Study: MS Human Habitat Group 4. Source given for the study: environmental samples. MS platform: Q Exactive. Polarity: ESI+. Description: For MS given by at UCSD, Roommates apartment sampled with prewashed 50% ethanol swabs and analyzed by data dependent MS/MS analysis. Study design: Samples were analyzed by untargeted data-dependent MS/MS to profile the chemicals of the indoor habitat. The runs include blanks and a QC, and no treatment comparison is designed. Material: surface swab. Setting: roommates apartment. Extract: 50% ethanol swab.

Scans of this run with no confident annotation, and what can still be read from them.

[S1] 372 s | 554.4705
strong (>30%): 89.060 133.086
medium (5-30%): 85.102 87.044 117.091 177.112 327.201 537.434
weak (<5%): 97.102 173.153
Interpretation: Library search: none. No confident formula. Fragments with one fitting formula: 117.091 C6H13O2+, 89.060 C4H9O2+, 85.102 C6H13+.

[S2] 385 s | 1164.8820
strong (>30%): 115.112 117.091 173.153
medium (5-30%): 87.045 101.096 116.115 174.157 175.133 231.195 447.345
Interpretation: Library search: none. No confident formula. Fragments with one fitting formula: 117.091 C6H13O2+, 115.112 C7H15O+, 101.096 C6H13O+.

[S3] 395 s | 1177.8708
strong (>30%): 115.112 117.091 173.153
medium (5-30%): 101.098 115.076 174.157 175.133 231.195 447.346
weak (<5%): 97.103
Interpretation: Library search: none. No confident formula. Fragments with one fitting formula: 117.091 C6H13O2+, 115.112 C7H15O+, 115.076 C6H11O2+.

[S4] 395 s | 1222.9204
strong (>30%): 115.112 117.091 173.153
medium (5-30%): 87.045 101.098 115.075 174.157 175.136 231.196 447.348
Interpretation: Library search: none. No confident formula. Fragments with one fitting formula: 117.091 C6H13O2+, 115.112 C7H15O+, 115.075 C6H11O2+.

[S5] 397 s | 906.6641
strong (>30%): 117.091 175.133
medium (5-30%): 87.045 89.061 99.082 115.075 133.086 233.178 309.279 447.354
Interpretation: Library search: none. No confident formula. Fragments with one fitting formula: 117.091 C6H13O2+, 115.075 C6H11O2+.

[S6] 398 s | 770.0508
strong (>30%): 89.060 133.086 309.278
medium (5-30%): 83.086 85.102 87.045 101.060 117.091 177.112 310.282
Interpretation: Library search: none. No confident formula. Fragments with one fitting formula: 117.091 C6H13O2+, 89.060 C4H9O2+, 87.045 C4H7O2+.

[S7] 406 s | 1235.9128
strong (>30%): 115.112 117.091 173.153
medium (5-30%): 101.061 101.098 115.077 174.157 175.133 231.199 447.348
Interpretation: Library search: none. No confident formula. Fragments with one fitting formula: 117.091 C6H13O2+, 115.112 C7H15O+.

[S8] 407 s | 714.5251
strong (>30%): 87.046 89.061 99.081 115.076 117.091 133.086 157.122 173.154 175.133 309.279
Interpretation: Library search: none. No confident formula. Fragments with one fitting formula: 157.122 C9H17O2+, 117.091 C6H13O2+, 115.076 C6H11O2+.

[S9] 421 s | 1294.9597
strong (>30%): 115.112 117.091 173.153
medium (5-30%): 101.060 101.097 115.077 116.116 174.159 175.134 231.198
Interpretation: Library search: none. No confident formula. Fragments with one fitting formula: 117.091 C6H13O2+, 115.112 C7H15O+, 101.097 C6H13O+.

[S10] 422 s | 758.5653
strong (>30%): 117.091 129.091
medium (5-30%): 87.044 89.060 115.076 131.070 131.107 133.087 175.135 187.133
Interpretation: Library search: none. No confident formula. Fragments with one fitting formula: 131.107 C7H15O2+, 129.091 C7H13O2+, 117.091 C6H13O2+.

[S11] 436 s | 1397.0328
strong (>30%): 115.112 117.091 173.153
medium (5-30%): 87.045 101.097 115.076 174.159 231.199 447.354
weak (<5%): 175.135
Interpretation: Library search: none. No confident formula. Fragments with one fitting formula: 117.091 C6H13O2+, 115.112 C7H15O+, 101.097 C6H13O+.

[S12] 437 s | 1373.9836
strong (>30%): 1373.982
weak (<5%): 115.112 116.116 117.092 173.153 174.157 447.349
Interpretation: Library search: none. No confident formula. Fragments with one fitting formula: 117.092 C6H13O2+, 115.112 C7H15O+.

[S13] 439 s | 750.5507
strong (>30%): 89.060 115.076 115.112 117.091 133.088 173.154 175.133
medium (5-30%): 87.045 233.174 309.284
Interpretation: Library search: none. Tentative formulas, best first: C43H76NO9+ (52% of fragment height). Top candidate: [M+H]+ of C43H75NO9. Fragments with one fitting formula: 117.091 C6H13O2+, 115.112 C7H15O+, 89.060 C4H9O2+.

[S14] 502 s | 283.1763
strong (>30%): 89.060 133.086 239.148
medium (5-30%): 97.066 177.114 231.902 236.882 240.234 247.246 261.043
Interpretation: Tentative composition C13H23N4O3+.
